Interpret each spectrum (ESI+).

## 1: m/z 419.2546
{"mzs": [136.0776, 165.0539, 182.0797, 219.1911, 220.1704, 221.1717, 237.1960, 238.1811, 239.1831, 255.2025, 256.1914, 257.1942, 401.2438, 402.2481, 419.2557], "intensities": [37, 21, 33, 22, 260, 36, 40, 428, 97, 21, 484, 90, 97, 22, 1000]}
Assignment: Best ion formula, uncertain: C23H35N2O5+. Eluted at 3.4 min.
Peak assignments: 165.0539: C9H9O3+; 220.1704: C14H22NO+; 237.1960: C14H25N2O+; 238.1811: C14H24NO2+; 256.1914: C14H26NO3+; 401.2438: C23H33N2O4+ loss of H2O; 419.2557: C23H35N2O5+ (precursor)

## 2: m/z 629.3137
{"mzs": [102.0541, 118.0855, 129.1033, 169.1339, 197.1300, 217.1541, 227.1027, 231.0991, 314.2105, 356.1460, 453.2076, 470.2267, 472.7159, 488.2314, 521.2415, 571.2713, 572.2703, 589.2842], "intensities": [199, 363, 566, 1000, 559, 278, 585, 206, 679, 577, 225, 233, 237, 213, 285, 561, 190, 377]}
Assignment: Fragments with one fitting formula: 169.1339 C9H17N2O+, 118.0855 C5H12NO2+. Eluted at 3.5 min.

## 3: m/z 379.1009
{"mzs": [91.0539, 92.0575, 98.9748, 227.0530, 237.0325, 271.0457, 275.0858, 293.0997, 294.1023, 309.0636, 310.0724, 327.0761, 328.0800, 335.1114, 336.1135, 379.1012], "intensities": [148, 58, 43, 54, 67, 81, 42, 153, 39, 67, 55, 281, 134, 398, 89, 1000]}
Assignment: Tentatively O=C(O)CC(=O)OCC1OC(OCc2ccccc2)C(O)C(O)C1O or a related isomer (C16H20O9, [M+Na]+). Eluted at 3.6 min.
Chance of each structure for C16H20O9 [M+Na]+: O=C(O)CC(=O)OCC1OC(OCc2ccccc2)C(O)C(O)C1O 0.67; none of these 0.33
Peak assignments: 91.0539: C7H7+; 227.0530: C8H12NaO6+; 271.0457: C11H11O8+; 293.0997: C13H18NaO6+ loss of C3H2O3; 335.1114: C15H20NaO7+ loss of CO2; 379.1012: C16H20NaO9+ (precursor)

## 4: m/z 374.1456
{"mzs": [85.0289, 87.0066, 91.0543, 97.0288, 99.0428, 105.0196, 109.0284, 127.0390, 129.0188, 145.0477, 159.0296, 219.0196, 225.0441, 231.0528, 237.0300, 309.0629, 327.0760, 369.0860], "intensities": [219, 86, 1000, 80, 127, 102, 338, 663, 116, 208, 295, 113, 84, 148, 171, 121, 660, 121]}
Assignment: Tentatively O=C(O)CC(=O)OCC1OC(OCc2ccccc2)C(O)C(O)C1O or a related isomer (C16H20O9, [M+NH4]+). This ion alone may not settle the call. Eluted at 3.6 min.
Peak assignments: 85.0289: C4H5O2+; 91.0543: C7H7+; 97.0288: C5H5O2+; 109.0284: C6H5O2+; 127.0390: C6H7O3+; 129.0188: C5H5O4+; 159.0296: C6H7O5+

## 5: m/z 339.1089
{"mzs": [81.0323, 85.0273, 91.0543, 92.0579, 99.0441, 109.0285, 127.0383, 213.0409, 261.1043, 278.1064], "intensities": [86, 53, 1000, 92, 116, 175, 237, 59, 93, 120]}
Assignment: Fragments with one fitting formula: 109.0285 C6H5O2+, 99.0441 C5H7O2+, 91.0543 C7H7+. Possible markers: 91.0543 (benzyl or tropylium). Candidate ion formulas, none certain: C17H15N4O4+ (score 0.37, explains 80%). Eluted at 3.6 min.

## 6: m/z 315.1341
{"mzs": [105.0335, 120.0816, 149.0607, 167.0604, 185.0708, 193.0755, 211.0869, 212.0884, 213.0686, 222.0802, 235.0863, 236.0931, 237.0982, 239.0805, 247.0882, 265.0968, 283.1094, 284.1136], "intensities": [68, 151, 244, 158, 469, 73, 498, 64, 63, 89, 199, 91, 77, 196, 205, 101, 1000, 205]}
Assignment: Likely metal adduct ion. Eluted at 3.7 min.

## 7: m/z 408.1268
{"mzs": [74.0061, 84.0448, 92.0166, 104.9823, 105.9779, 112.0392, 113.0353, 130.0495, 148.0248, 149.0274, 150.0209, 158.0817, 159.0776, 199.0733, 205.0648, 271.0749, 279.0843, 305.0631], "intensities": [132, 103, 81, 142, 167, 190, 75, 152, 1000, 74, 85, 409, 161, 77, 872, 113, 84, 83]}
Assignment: Fragments with one fitting formula: 158.0817 C7H12NO3+, 130.0495 C5H8NO3+, 112.0392 C5H6NO2+, 84.0448 C4H6NO+. Candidate ion formulas, none certain: C15H26N3O6S2+ (score 0.19, explains 95%). Eluted at 3.8 min.

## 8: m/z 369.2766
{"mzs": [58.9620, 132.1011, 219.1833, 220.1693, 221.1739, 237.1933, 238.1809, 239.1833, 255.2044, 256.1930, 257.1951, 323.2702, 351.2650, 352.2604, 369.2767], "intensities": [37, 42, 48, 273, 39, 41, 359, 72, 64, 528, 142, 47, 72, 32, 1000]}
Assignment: Neutral losses: H2O to 351.2650. Candidate ion formulas, none certain: C20H37N2O4+ (score 0.78, explains 67%). If right, neutral C20H36N2O4, [M+H]+. Assuming C20H37N2O4+: fragments: 351.2650 C20H35N2O3+, 323.2702 C19H35N2O2+, 238.1809 C14H24NO2+, 220.1693 C14H22NO+, 132.1011 C6H14NO2+. Eluted at 3.9 min.

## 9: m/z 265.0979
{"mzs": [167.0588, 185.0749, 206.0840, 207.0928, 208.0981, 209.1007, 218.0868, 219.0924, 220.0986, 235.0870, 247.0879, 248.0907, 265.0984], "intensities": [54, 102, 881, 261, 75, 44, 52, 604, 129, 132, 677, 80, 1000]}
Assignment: Likely Perlolyrine, OCc1ccc(-c2nccc3c2[nH]c2ccccc23)o1 (C16H12N2O2, [M+H]+). Eluted at 4.0 min.
Chance of each structure for C16H12N2O2 [M+H]+: Perlolyrine, OCc1ccc(-c2nccc3c2[nH]c2ccccc23)o1 0.74; none of these 0.26
Peak assignments: 206.0840: C14H10N2+•; 207.0928: C14H11N2+ loss of C2H2O2; 219.0924: C15H11N2+ loss of CH2O2; 235.0870: C15H11N2O+ loss of CH2O; 247.0879: C16H11N2O+ loss of H2O; 265.0984: C16H13N2O2+ (precursor)

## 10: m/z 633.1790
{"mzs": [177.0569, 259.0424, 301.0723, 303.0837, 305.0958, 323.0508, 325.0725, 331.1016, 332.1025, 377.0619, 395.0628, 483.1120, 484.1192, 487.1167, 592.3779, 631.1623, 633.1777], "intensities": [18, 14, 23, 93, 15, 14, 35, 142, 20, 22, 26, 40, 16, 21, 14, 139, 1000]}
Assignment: [M+Na]+ of C28H34O15; probably Hesperidin, COc1ccc(C2CC(=O)c3c(O)cc(OC4OC(COC5OC(C)C(O)C(O)C5O)C(O)C(O)C4O)cc3O2)cc1O or a near isomer. Class: Flavonoids. Eluted at 4.1 min.
Chance of each structure for C28H34O15 [M+Na]+: Hesperidin, COc1ccc(C2CC(=O)c3c(O)cc(OC4OC(COC5OC(C)C(O)C(O)C5O)C(O)C(O)C4O)cc3O2)cc1O 0.06; COc1cc(C2CC(=O)c3c(O)cc(OC4OC(CO)C(O)C(O)C4OC4OC(C)C(O)C(O)C4O)cc3O2)ccc1O 0.04; Neohesperidin, COc1ccc(C2CC(=O)c3c(O)cc(OC4OC(CO)C(O)C(O)C4OC4OC(C)C(O)C(O)C4O)cc3O2)cc1O 0.04; none of these 0.86
Peak assignments: 259.0424: C8H12NaO8+; 301.0723: C16H13O6+; 303.0837: C14H16NaO6+; 305.0958: C23H13O+; 377.0619: C19H14NaO7+; 395.0628: C17H15O11+; 633.1777: C28H34NaO15+ (precursor)

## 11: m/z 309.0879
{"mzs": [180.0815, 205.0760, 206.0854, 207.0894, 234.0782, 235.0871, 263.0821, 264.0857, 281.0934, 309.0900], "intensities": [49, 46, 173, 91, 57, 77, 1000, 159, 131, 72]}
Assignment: Likely Flazin, O=C(O)c1cc2c([nH]c3ccccc32)c(-c2ccc(CO)o2)n1 (C17H12N2O4, [M+H]+). Class: Harmala alkaloids. Eluted at 4.6 min.
Chance of each structure for C17H12N2O4 [M+H]+: Flazin, O=C(O)c1cc2c([nH]c3ccccc32)c(-c2ccc(CO)o2)n1 0.81; none of these 0.19
Peak assignments: 180.0815: C13H10N+; 205.0760: C14H9N2+; 235.0871: C15H11N2O+ loss of C2H2O3; 263.0821: C16H11N2O2+ loss of CH2O2; 281.0934: C16H13N2O3+ loss of CO; 309.0900: C17H13N2O4+ (precursor)

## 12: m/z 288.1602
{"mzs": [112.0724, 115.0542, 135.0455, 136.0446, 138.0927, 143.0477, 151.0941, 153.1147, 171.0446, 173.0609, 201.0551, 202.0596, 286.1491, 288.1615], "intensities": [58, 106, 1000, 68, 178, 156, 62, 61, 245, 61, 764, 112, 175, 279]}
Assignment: Composition C17H22NO3+; not identified further. This scan alone may not settle the call. Eluted at 6.0 min.

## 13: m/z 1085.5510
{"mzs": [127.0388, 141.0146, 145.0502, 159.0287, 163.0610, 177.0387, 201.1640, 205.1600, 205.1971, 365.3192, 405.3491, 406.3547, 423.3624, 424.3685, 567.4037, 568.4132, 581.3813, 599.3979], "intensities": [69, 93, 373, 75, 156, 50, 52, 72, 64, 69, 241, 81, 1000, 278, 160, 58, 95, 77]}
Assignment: Tentatively CC1=C(O)C(=O)CC(OC2CC(C)(C)CC3C4=CCC5C6(C)CCC(OC7OC(C(=O)O)C(O)C(O)C7OC7OC(CO)C(O)C(O)C7OC7OC(CO)C(O)C(O)C7O)C(C)(CO)C6CCC5(C)C4(C)CCC23C)O1 or a related isomer (C54H84O22, [M+H]+). Class: Prenol lipids. Eluted at 6.0 min.
Chance of each structure for C54H84O22 [M+H]+: CC1=C(O)C(=O)CC(OC2CC(C)(C)CC3C4=CCC5C6(C)CCC(OC7OC(C(=O)O)C(O)C(O)C7OC7OC(CO)C(O)C(O)C7OC7OC(CO)C(O)C(O)C7O)C(C)(CO)C6CCC5(C)C4(C)CCC23C)O1 0.70; CC1=C(O)C(=O)CC(OC23CCC(C)(C)CC2C2=CCC4C5(C)CCC(OC6OC(C(=O)O)C(O)C(O)C6OC6OC(CO)C(O)C(O)C6OC6OC(CO)C(O)C(O)C6O)C(C)(CO)C5CCC4(C)C2(C)CC3C)O1 0.07; none of these 0.23
Peak assignments: 127.0388: C6H7O3+; 145.0502: C6H9O4+; 159.0287: C6H7O5+; 163.0610: C6H11O5+; 177.0387: C6H9O6+; 201.1640: C15H21+; 365.3192: C27H41+; 423.3624: C30H47O+; 599.3979: C29H59O12+

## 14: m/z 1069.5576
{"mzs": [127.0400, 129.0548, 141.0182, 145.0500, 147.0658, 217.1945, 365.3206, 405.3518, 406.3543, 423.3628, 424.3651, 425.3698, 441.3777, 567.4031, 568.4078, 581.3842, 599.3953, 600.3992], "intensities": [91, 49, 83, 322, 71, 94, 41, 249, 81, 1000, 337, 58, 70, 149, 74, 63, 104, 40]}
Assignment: [M+H]+ of C54H84O21; probably Soyasaponin bg, CC1=C(O)C(=O)CC(OC2CC(C)(C)CC3C4=CCC5C6(C)CCC(OC7OC(C(=O)O)C(O)C(O)C7OC7OC(CO)C(O)C(O)C7OC7OC(C)C(O)C(O)C7O)C(C)(CO)C6CCC5(C)C4(C)CCC23C)O1 or a near isomer. Eluted at 6.1 min.
Chance of each structure for C54H84O21 [M+H]+: Soyasaponin bg, CC1=C(O)C(=O)CC(OC2CC(C)(C)CC3C4=CCC5C6(C)CCC(OC7OC(C(=O)O)C(O)C(O)C7OC7OC(CO)C(O)C(O)C7OC7OC(C)C(O)C(O)C7O)C(C)(CO)C6CCC5(C)C4(C)CCC23C)O1 0.72; none of these 0.28
Peak assignments: 129.0548: C6H9O3+; 141.0182: C6H5O4+; 145.0500: C6H9O4+; 147.0658: C6H11O4+; 217.1945: C16H25+; 365.3206: C27H41+; 405.3518: C30H45+; 423.3628: C30H47O+; 599.3953: C36H55O7+

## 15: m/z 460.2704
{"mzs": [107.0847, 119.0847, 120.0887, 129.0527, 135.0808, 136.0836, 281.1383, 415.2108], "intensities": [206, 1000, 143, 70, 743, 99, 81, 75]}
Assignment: Best ion formula, uncertain: C26H38NO6+. This scan alone may not settle the call. Eluted at 6.3 min.
Peak assignments: 107.0847: C8H11+; 119.0847: C9H11+; 135.0808: C9H11O+; 281.1383: C15H21O5+; 415.2108: C24H31O6+ loss of C2H7N

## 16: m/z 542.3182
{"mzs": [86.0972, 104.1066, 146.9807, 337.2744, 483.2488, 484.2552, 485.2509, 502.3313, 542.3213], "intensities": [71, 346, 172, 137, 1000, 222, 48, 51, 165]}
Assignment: Fragments with one fitting formula: 104.1066 C5H14NO+, 86.0972 C5H12N+. Possible markers: 104.1066 (choline). Eluted at 6.8 min.

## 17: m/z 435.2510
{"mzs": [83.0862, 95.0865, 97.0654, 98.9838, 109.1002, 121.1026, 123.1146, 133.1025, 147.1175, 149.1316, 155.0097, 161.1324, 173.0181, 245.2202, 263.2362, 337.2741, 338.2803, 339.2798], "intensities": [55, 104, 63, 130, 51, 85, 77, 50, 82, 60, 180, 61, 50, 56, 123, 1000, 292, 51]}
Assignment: Tentatively the lipid LPA 18:2 (C21H39O7P, [M+H]+). Eluted at 7.1 min.
Peak assignments: 83.0862: C6H11+; 95.0865: C7H11+; 97.0654: C6H9O+; 98.9838: H4O4P+; 147.1175: C11H15+; 149.1316: C11H17+; 155.0097: C3H8O5P+; 161.1324: C12H17+; 263.2362: C18H31O+; 337.2741: C21H37O3+ loss of H3PO4

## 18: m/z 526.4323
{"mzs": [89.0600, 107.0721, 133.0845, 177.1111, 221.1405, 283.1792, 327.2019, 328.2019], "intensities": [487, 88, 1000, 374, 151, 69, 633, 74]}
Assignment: Composition C27H60NO8+; not identified further. This scan alone may not settle the call. Eluted at 8.1 min.

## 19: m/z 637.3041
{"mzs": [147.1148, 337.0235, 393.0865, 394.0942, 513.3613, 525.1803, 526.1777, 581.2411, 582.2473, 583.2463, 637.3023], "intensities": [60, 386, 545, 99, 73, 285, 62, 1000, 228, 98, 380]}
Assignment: Best ion formula, uncertain: C33H51O8P2+. Eluted at 8.8 min.
Chance of each structure for C33H50O8P2 [M+H]+: CC(C)(C)c1ccc(OP2(=O)OCC3(CO2)COP(=O)(Oc2ccc(C(C)(C)C)cc2C(C)(C)C)OC3)c(C(C)(C)C)c1 0.47; none of these 0.53
Peak assignments: 337.0235: C11H15O8P2+; 393.0865: C15H23O8P2+; 525.1803: C25H35O8P2+; 581.2411: C29H43O8P2+ loss of C4H8; 637.3023: C33H51O8P2+ (precursor)

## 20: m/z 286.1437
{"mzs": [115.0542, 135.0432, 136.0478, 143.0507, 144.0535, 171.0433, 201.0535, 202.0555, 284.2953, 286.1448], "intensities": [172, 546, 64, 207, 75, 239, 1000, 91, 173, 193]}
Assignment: Best ion formula, uncertain: C17H20NO3+. This spectrum alone may not be enough to confirm it. Eluted at 9.1 min.

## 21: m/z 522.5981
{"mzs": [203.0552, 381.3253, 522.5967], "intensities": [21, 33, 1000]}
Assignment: Composition C36H76N+; not identified further. This scan alone may not settle the call. Eluted at 9.5 min.

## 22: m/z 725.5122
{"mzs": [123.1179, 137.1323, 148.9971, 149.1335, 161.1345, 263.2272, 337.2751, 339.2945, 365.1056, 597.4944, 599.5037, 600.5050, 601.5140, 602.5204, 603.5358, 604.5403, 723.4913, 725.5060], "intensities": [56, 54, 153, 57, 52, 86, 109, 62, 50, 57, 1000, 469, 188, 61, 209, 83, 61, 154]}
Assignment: Ion C41H74O8P+, likely [M+H]+ of C41H73O8P; structure open. Eluted at 10.1 min.
Chance of each structure for C41H73O8P [M+H]+: CCCCCC=CCC=CCCCCCCCC(=O)OCC(COP(=O)(O)OCC)OC(=O)CCCCCCCC=CCC=CCCCCC 0.30; CCC=CCC=CCC=CCCCCCCCCCC(=O)OC(COC(=O)CCCCCCCC=CCCCCCC)COP(=O)(O)OCC 0.09; none of these 0.61
Peak assignments: 137.1323: C10H17+; 149.1335: C11H17+; 337.2751: C21H37O3+; 599.5037: C39H67O4+; 603.5358: C39H71O4+; 725.5060: C41H74O8P+ (precursor)

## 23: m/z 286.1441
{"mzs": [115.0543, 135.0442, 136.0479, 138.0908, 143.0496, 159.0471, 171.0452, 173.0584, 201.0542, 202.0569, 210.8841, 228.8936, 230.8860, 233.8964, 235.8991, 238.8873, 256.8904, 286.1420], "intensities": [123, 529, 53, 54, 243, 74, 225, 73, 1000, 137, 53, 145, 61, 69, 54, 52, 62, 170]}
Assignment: Composition C17H20NO3+; not identified further. Class: Benzodioxoles. This scan alone may not settle the call. Eluted at 10.2 min.
Peak assignments: 115.0543: C9H7+; 135.0442: C8H7O2+; 138.0908: C8H12NO+; 143.0496: C10H7O+; 201.0542: C12H9O3+ loss of C5H11N; 286.1420: C17H20NO3+ (precursor)

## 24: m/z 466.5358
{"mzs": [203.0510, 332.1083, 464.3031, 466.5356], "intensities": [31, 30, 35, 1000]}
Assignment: Best ion formula, uncertain: C32H68N+. Eluted at 11.0 min.

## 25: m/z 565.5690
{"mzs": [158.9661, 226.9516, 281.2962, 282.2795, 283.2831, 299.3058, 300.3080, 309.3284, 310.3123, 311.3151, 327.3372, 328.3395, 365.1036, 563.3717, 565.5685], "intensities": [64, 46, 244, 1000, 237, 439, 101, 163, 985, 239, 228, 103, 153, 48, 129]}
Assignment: Best ion formula, uncertain: C36H73N2O2+. This scan alone may not settle the call. Eluted at 13.1 min.

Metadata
Source given for the study: food metagenome
Acquired on: maXis
Preparation in this study: Standard ethanol extraction; C18 reversed-phase UHPLC; Bruker maXis Impact QTOF, positive polarity data-dependent LC-MS/MS.
Study design: Global FoodOmics survey of fruit and vegetable metabolomes from many different foods, extracted with ethanol and profiled by untargeted LC-MS/MS. Each food item is a separate sample, with blanks and a standard mix as controls.
This injection: extract: ethanol; method: dilution 1x; treatment: raw; material: papaya salad
Data set: GFOP - Food - Plate16 fruit/veg
Accession: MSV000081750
